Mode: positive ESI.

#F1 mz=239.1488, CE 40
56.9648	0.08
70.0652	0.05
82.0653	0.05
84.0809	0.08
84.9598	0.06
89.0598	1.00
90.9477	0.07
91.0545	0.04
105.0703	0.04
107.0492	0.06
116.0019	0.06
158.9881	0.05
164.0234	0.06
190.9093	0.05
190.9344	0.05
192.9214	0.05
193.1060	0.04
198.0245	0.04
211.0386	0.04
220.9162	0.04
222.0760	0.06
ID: Tentatively pentaethylene glycol, OCCOCCOCCOCCOCCO or a related isomer (C10H22O6, [M+H]+). This scan alone may not settle the call.
Candidates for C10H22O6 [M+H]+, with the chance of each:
  pentaethylene glycol, OCCOCCOCCOCCOCCO: 39%
  something else: 61%
Assigned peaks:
  89.0598 = C4H9O2+
  91.0545 = C7H7+
  105.0703 = C8H9+
  107.0492 = C7H7O+

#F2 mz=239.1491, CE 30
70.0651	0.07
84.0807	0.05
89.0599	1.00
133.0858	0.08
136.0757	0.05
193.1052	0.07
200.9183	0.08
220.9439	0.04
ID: Tentatively pentaethylene glycol, OCCOCCOCCOCCOCCO or a related isomer (C10H22O6, [M+H]+). Likely class: Organooxygen compounds.
Candidates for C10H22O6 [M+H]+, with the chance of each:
  pentaethylene glycol, OCCOCCOCCOCCOCCO: 43%
  something else: 57%
Assigned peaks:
  89.0599 = C4H9O2+
  133.0858 = C6H13O3+

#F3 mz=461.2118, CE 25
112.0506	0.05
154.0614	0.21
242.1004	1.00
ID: Best ion formula, uncertain: C18H34N2NaO10+. This scan alone may not settle the call.
Assigned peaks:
  242.1004 = C9H17NNaO5+

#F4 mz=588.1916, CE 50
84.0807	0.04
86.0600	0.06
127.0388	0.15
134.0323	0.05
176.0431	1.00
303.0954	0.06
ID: Fragments with one fitting formula: 127.0388 C6H7O3+, 86.0600 C4H8NO+. Formula: undetermined. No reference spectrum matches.

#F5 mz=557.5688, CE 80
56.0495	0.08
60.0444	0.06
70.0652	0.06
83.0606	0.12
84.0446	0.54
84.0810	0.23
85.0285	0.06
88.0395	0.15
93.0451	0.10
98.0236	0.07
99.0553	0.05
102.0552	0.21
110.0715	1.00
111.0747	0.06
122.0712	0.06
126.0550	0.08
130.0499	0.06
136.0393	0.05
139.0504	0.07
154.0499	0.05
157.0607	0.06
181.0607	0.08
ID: Fragments with one fitting formula: 157.0607 C6H9N2O3+, 154.0499 C7H8NO3+, 139.0504 C6H7N2O2+, 130.0499 C5H8NO3+, 126.0550 C6H8NO2+, 122.0712 C6H8N3+, 110.0715 C5H8N3+, 102.0552 C4H8NO2+, 99.0553 C4H7N2O+, 98.0236 C4H4NO2+, 93.0451 C5H5N2+, 88.0395 C3H6NO2+, 85.0285 C4H5O2+, 84.0810 C5H10N+, 84.0446 C4H6NO+, 83.0606 C4H7N2+, 70.0652 C4H8N+, 60.0444 C2H6NO+, 56.0495 C3H6N+. Formula: undetermined. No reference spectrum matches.

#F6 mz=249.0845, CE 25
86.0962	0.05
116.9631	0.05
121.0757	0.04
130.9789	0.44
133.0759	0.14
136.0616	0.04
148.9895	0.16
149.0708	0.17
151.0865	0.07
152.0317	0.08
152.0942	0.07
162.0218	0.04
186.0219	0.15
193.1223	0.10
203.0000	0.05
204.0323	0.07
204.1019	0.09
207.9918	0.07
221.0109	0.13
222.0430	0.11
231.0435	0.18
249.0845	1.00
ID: Fragments with one fitting formula: 151.0865 C8H11N2O+, 149.0708 C8H9N2O+, 136.0616 C5H6N5+, 133.0759 C8H9N2+, 86.0962 C5H12N+. Formula: undetermined. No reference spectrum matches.

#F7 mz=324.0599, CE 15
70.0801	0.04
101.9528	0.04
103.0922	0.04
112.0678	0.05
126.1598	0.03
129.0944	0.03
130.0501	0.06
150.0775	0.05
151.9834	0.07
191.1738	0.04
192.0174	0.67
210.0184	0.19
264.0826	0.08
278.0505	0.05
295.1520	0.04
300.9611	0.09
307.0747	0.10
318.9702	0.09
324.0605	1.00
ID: Neutral losses: C5H8O4 to 192.0174. Fragments with one fitting formula: 150.0775 C6H8N5+, 130.0501 C5H8NO3+. Formula: undetermined. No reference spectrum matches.

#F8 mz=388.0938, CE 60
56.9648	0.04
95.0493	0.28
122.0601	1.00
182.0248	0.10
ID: Tentatively Amoxicillin, CC1(C)SC2C(NC(=O)C(N)c3ccc(O)cc3)C(=O)N2C1C(=O)O or a related isomer (C16H19N3O5S, [M+Na]+). Likely class: Peptidomimetics. This scan alone may not settle the call.
Candidates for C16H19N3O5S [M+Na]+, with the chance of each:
  Amoxicillin, CC1(C)SC2C(NC(=O)C(N)c3ccc(O)cc3)C(=O)N2C1C(=O)O: 54%
  CC1(C(=O)O)CSC2C(NC(=O)C(N)c3ccc(O)cc3)C(=O)N2C1: 3%
  something else: 43%
Assigned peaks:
  95.0493 = C6H7O+
  122.0601 = C7H8NO+

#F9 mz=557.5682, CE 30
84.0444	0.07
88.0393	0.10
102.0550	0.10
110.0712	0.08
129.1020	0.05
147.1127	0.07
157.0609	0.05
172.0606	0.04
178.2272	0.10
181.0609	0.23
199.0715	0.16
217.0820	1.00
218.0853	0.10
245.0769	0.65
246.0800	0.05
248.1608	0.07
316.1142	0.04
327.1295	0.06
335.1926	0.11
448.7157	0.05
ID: Fragments with one fitting formula: 147.1127 C6H15N2O2+, 110.0712 C5H8N3+, 102.0550 C4H8NO2+, 88.0393 C3H6NO2+, 84.0444 C4H6NO+. Formula: undetermined. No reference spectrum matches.

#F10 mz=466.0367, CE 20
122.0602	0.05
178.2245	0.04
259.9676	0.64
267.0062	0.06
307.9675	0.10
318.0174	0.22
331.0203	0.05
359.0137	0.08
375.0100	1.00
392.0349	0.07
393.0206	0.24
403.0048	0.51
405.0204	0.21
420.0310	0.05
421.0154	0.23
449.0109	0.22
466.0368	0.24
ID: Neutral losses: NH3 to 449.0109, CH3NO to 421.0154. Formula candidates: C17H12N3O13+ (88% of fragment height). Under C17H12N3O13+: fragment formulas: 449.0109 C17H9N2O13+, 421.0154 C16H9N2O12+, 420.0310 C16H10N3O11+, 405.0204 C16H9N2O11+, 393.0206 C15H9N2O11+. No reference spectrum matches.

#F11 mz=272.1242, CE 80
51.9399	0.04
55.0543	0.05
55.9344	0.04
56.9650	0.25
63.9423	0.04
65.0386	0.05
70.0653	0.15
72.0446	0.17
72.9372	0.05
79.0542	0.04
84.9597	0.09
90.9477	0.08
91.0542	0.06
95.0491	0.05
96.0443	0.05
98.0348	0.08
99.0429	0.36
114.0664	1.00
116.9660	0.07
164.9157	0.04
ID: Best ion formula, uncertain: C11H18N3O5+.
Assigned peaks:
  55.0543 = C4H7+
  65.0386 = C5H5+
  70.0653 = C4H8N+
  72.0446 = C3H6NO+
  79.0542 = C6H7+
  91.0542 = C7H7+
  95.0491 = C6H7O+
  96.0443 = C5H6NO+
  98.0348 = C3H4N3O+
  114.0664 = C4H8N3O+

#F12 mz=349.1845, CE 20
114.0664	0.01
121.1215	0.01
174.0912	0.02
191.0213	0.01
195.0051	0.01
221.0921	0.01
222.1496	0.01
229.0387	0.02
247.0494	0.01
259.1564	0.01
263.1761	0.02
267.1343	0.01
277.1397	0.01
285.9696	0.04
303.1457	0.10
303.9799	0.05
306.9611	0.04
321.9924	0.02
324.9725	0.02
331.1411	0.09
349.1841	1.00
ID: Fragments with one fitting formula: 114.0664 C4H8N3O+. Formula: undetermined. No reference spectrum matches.

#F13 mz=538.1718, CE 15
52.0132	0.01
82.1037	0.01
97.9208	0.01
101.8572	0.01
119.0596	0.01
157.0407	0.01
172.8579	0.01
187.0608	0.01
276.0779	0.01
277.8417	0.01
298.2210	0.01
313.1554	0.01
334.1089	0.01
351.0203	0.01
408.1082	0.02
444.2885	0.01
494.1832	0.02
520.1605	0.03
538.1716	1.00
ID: Neutral losses: H2O to 520.1605, CO2 to 494.1832. Formula candidates: C23H33NNaO10S+ (55% of fragment height). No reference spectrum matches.

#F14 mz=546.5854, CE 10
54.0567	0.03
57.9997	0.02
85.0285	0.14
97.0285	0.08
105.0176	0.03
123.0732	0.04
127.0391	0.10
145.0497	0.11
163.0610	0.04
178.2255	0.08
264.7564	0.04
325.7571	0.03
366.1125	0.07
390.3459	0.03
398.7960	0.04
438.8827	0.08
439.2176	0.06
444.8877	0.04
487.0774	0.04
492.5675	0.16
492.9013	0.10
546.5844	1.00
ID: Fragments with one fitting formula: 145.0497 C6H9O4+, 127.0391 C6H7O3+, 97.0285 C5H5O2+, 85.0285 C4H5O2+. Formula: undetermined. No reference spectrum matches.

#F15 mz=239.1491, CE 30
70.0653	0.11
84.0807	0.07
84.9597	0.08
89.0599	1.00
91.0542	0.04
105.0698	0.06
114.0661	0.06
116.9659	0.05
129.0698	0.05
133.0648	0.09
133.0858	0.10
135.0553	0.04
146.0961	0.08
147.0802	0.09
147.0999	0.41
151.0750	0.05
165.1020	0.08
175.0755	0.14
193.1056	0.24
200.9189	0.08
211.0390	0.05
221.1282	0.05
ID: Fragments with one fitting formula: 133.0858 C6H13O3+, 114.0661 C4H8N3O+, 89.0599 C4H9O2+, 84.0807 C5H10N+, 70.0653 C4H8N+. Formula: undetermined. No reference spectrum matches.

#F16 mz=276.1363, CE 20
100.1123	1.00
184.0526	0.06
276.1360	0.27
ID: Fragments with one fitting formula: 100.1123 C6H14N+. Formula candidates: C12H23NO4P+ (88% of fragment height). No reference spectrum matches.

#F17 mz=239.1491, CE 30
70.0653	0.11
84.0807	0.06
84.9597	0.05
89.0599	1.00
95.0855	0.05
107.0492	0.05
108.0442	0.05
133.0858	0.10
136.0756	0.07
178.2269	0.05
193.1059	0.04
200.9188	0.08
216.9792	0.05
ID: Fragments with one fitting formula: 136.0756 C8H10NO+, 133.0858 C6H13O3+, 89.0599 C4H9O2+, 84.0807 C5H10N+, 70.0653 C4H8N+. Formula: undetermined. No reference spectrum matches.

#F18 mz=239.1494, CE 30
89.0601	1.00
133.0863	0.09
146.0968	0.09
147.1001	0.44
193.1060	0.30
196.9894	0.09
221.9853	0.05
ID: Likely pentaethylene glycol, OCCOCCOCCOCCOCCO or a close isomer (C10H22O6, [M+H]+).
Candidates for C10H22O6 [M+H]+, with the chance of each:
  pentaethylene glycol, OCCOCCOCCOCCOCCO: 27%
  something else: 73%
Assigned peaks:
  89.0601 = C4H9O2+
  133.0863 = C6H13O3+

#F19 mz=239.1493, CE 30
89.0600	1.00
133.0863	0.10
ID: Tentatively pentaethylene glycol, OCCOCCOCCOCCOCCO or a related isomer (C10H22O6, [M+H]+). Likely class: Organooxygen compounds.
Candidates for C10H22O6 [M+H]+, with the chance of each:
  pentaethylene glycol, OCCOCCOCCOCCOCCO: 43%
  something else: 57%
Assigned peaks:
  89.0600 = C4H9O2+
  133.0863 = C6H13O3+

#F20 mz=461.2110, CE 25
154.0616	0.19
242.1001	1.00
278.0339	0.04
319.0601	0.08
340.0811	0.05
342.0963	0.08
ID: Composition C18H34N2NaO10+; not identified further. This scan alone may not settle the call.
Assigned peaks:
  242.1001 = C9H17NNaO5+

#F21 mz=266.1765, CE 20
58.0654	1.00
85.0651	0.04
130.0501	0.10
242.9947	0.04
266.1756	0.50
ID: Fragments with one fitting formula: 130.0501 C5H8NO3+, 58.0654 C3H8N+. Formula: undetermined. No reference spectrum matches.

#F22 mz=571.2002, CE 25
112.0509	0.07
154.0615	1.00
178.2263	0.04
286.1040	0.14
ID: Fragments with one fitting formula: 154.0615 C6H8N3O2+, 112.0509 C4H6N3O+. Formula: undetermined. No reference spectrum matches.

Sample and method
Study organism: Homo sapiens
Data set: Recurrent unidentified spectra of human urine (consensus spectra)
